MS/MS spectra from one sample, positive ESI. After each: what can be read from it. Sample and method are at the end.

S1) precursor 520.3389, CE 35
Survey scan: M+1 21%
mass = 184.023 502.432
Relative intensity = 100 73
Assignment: Best ion formula, uncertain: C26H51NO7P+. This scan alone may not settle the call. Eluted at 81.8 min.

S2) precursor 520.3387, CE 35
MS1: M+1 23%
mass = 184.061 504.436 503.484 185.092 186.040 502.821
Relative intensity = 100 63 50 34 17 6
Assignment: Best ion formula, uncertain: C26H51NO7P+. This scan alone may not settle the call. Much of the strong signal is not assigned to this ion. Eluted at 82.0 min.

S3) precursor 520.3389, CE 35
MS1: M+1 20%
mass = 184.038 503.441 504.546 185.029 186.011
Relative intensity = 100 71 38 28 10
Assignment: Best ion formula, uncertain: C26H51NO7P+. This scan alone may not settle the call. Much of the strong signal is not assigned to this ion. Eluted at 81.8 min.

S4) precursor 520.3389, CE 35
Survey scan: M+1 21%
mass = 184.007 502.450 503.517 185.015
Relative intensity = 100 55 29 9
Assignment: Best ion formula, uncertain: C26H51NO7P+. Eluted at 81.8 min.

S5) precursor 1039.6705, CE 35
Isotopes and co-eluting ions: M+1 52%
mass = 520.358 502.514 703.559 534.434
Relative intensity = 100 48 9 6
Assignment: Best ion formula, uncertain: C52H101N2O14P2+. Another ion of the same compound would help confirm this. Much of the strong signal is not assigned to this ion. Eluted at 81.8 min.

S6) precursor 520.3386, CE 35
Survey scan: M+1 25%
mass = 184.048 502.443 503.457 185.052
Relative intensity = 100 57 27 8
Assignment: Best ion formula, uncertain: C26H51NO7P+. This scan alone may not settle the call. Eluted at 81.9 min.

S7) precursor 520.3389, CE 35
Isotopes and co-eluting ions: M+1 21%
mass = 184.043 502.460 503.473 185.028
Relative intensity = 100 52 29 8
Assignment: A weak lead: LPC 18:2, C26H51NO7P, [M]+. Eluted at 81.8 min.

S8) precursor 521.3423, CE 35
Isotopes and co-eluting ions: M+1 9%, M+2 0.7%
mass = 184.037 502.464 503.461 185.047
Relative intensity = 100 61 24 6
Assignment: Best ion formula, uncertain: C26H51NO7P+. The selected precursor is its M+1 isotope peak. Eluted at 81.9 min.

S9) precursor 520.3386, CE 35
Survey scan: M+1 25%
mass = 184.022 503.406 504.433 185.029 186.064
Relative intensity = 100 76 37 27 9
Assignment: Best ion formula, uncertain: C26H51NO7P+. This scan alone may not settle the call. Much of the strong signal is not assigned to this ion. Eluted at 81.9 min.

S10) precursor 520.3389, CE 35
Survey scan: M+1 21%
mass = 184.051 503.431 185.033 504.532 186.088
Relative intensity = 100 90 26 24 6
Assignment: Best ion formula, uncertain: C26H51NO7P+. This scan alone may not settle the call. Eluted at 81.8 min.

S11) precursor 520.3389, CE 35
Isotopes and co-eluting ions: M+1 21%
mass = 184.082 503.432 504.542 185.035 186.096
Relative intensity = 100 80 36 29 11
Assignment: Best ion formula, uncertain: C26H51NO7P+. This scan alone may not settle the call. Eluted at 81.8 min.

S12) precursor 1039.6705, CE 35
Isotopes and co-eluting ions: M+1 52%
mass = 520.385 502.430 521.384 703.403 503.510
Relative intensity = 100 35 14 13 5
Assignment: Best ion formula, uncertain: C52H101N2O14P2+. Another ion of the same compound would help confirm this. Much of the strong signal is not assigned to this ion. Eluted at 81.8 min.

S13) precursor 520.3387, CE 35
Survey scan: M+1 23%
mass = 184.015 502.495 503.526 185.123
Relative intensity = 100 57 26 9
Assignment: Best ion formula, uncertain: C26H51NO7P+. This scan alone may not settle the call. Eluted at 82.0 min.

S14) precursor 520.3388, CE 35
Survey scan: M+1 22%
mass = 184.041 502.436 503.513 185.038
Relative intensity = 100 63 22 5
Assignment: Best ion formula, uncertain: C26H51NO7P+. This scan alone may not settle the call. Much of the strong signal is not assigned to this ion. Eluted at 81.9 min.

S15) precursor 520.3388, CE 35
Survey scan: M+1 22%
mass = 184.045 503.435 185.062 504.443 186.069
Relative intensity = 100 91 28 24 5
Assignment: Best ion formula, uncertain: C26H51NO7P+. This scan alone may not settle the call. Eluted at 81.9 min.

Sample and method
Listed for the study as a whole: Petroselinum crispum, blank sample
Mass spectrometer: LTQ-FT (Thermo Fisher Scientific)
Run details: cultivar: Paramount; organism: Petroselinum crispum; tissue: root
Study: LC-MS analysis of parsley
